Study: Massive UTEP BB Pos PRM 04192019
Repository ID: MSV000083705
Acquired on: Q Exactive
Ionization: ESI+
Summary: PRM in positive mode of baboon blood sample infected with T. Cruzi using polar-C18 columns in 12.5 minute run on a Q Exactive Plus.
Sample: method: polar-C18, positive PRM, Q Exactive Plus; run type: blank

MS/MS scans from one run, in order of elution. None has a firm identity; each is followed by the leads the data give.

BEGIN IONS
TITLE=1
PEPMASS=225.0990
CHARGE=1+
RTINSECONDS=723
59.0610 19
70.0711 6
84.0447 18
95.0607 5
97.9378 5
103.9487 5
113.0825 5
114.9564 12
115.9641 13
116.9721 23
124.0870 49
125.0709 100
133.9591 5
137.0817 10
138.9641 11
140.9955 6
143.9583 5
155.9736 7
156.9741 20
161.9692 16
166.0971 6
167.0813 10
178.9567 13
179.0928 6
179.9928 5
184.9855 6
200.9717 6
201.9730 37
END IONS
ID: C9H13N4O3+; most likely C9H12N4O3 as [M+H]+. No structure assigned. This scan alone may not settle the call. Estimated probability 0.77.
Assigned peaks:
- m/z 59.0610 C2H7N2+ (C7H6N2O3 lost)
- m/z 84.0447 C4H6NO+ (C5H7N3O2 lost)
- m/z 95.0607 C5H7N2+ (C4H6N2O3 lost)
- m/z 113.0825 C4H9N4+ (C5H4O3 lost)
- m/z 124.0870 C6H10N3+ (C3H3NO3 lost)
- m/z 125.0709 C6H9N2O+ (C3H4N2O2 lost)
- m/z 137.0817 C6H9N4+ (C3H4O3 lost)
- m/z 166.0971 C8H12N3O+ (CHNO2 lost)
- m/z 167.0813 C8H11N2O2+ (CH2N2O lost)
- m/z 179.0928 C8H11N4O+ (CH2O2 lost)

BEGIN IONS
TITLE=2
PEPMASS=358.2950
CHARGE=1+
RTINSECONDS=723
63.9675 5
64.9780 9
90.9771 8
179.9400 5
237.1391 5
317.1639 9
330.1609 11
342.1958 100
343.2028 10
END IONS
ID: Best ion formula, uncertain: C20H40NO4+. This scan alone may not settle the call.

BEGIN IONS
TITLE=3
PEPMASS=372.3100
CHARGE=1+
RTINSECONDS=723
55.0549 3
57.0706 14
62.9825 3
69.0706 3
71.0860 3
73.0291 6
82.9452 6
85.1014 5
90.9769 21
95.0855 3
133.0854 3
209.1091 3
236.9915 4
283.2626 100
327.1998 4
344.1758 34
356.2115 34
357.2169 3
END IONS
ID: Best ion formula, uncertain: C21H42NO4+. This scan alone may not settle the call. Estimated probability 0.79.
Assigned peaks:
- m/z 57.0706 C4H9+
- m/z 73.0291 C3H5O2+
- m/z 85.1014 C6H13+
- m/z 283.2626 C18H35O2+ (C3H7NO2 lost)

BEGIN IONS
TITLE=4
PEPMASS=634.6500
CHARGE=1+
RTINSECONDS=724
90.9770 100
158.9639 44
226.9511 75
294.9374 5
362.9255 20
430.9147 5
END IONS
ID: Likely inorganic or metal-containing ion. Estimated probability 0.80.

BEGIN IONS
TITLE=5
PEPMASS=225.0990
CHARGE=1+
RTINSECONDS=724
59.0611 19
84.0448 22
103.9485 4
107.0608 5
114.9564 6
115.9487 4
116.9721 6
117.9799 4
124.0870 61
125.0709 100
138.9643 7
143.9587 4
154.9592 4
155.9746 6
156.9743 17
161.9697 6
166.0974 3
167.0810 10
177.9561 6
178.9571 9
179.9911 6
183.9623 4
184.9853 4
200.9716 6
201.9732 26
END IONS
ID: Likely inorganic or metal-containing ion. This scan alone may not settle the call. Estimated probability 0.78.

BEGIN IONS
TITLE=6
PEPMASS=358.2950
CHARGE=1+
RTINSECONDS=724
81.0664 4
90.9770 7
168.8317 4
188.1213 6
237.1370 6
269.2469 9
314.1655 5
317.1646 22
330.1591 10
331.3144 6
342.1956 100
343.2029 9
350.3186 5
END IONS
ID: Best ion formula, uncertain: C20H40NO4+. This scan alone may not settle the call.

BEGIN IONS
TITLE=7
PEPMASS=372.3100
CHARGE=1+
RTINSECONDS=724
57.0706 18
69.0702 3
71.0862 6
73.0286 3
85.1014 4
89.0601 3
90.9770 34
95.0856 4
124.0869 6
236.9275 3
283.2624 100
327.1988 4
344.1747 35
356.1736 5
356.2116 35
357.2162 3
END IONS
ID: Best ion formula, uncertain: C21H42NO4+. This scan alone may not settle the call. Estimated probability 0.80.
Assigned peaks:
- m/z 57.0706 C4H9+
- m/z 71.0862 C5H11+
- m/z 283.2624 C18H35O2+ (C3H7NO2 lost)

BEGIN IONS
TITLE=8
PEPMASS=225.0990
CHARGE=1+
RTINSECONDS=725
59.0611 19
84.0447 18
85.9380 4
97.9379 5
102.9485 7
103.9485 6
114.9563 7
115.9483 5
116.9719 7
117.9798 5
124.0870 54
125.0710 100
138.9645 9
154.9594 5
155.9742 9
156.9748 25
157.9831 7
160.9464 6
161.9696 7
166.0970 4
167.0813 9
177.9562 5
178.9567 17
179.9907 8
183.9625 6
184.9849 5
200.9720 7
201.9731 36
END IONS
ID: Likely inorganic or metal-containing ion. This scan alone may not settle the call. Estimated probability 0.78.

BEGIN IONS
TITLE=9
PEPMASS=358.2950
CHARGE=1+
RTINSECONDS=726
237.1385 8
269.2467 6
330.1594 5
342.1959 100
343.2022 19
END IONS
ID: Best ion formula, uncertain: C20H40NO4+. This scan alone may not settle the call.

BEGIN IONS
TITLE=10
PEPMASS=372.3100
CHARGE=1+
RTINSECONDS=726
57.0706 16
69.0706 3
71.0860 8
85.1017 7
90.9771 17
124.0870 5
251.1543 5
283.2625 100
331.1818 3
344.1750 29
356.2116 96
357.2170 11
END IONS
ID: Best ion formula, uncertain: C21H42NO4+. This scan alone may not settle the call.

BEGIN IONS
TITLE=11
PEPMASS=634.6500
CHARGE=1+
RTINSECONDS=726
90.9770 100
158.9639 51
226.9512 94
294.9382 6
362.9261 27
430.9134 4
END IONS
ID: Likely inorganic or metal-containing ion. Estimated probability 0.80.

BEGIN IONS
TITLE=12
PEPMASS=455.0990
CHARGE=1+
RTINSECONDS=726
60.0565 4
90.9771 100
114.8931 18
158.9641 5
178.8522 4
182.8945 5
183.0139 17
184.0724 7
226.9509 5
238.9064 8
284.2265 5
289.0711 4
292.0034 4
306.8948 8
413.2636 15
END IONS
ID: Likely inorganic or metal-containing ion. This scan alone may not settle the call. Estimated probability 0.78.

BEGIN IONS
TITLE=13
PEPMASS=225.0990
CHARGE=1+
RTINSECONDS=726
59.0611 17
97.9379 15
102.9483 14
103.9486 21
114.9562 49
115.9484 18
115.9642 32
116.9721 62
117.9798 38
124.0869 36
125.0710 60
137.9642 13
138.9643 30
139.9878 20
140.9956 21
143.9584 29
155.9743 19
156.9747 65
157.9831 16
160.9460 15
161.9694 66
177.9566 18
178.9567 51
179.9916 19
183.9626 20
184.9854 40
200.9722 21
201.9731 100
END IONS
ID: Likely inorganic or metal-containing ion. Estimated probability 0.80.

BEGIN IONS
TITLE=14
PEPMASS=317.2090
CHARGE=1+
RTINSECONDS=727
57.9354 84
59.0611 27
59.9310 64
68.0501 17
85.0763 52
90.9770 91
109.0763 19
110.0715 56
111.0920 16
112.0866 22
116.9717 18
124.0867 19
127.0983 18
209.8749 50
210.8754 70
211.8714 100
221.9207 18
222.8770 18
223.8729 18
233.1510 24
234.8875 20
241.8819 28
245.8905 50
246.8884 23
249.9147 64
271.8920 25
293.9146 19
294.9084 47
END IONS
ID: Low-mass fragments fit 111.0920 C6H11N2+, 109.0763 C6H9N2+, 85.0763 C4H9N2+, 68.0501 C4H6N+, 59.0611 C2H7N2+.

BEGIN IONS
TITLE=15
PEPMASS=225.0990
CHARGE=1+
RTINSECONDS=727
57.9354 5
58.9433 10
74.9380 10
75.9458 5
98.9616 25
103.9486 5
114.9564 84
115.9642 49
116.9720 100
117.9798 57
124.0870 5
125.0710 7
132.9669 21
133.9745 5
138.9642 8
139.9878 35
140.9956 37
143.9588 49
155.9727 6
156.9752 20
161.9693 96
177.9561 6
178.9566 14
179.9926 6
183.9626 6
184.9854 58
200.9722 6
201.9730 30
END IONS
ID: Likely inorganic or metal-containing ion. This scan alone may not settle the call. Estimated probability 0.78.

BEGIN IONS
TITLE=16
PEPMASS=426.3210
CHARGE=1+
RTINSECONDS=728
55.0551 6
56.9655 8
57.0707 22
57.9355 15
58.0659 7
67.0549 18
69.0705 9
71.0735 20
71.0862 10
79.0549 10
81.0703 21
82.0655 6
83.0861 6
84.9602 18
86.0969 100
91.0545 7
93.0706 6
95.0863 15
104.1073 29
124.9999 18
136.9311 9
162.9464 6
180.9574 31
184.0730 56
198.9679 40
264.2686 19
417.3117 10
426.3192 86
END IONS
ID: Precursor loses C6H10O5 to 264.2686. Low-mass fragments fit 104.1073 C5H14NO+, 95.0863 C7H11+, 93.0706 C7H9+, 91.0545 C7H7+, 86.0969 C5H12N+, 83.0861 C6H11+, 82.0655 C5H8N+, 81.0703 C6H9+, 79.0549 C6H7+, 71.0862 C5H11+, 69.0705 C5H9+, 67.0549 C5H7+, 58.0659 C3H8N+, 57.0707 C4H9+, 55.0551 C4H7+.

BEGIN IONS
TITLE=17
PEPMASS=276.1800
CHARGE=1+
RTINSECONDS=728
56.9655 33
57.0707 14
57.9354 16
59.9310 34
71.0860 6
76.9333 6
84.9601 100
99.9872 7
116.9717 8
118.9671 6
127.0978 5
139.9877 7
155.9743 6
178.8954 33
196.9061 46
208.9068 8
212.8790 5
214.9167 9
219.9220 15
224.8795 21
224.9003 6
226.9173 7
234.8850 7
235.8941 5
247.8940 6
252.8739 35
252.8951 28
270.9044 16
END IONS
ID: Likely inorganic or metal-containing ion. Estimated probability 0.80.

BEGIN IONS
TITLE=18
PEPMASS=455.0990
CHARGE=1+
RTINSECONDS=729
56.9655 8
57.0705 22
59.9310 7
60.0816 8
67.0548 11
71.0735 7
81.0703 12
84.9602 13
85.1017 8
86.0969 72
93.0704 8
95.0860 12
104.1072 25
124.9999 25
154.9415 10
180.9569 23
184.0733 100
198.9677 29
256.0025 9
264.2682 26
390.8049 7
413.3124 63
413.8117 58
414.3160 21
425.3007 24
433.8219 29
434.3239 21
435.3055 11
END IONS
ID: Likely inorganic or metal-containing ion. This scan alone may not settle the call. Estimated probability 0.78.

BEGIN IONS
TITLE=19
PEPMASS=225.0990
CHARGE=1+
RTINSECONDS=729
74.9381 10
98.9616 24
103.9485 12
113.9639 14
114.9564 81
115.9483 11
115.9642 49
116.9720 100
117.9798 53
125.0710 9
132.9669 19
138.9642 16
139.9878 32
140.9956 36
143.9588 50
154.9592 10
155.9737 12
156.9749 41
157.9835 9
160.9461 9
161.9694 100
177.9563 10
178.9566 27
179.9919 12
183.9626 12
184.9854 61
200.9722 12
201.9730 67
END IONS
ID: Likely inorganic or metal-containing ion. Estimated probability 0.80.
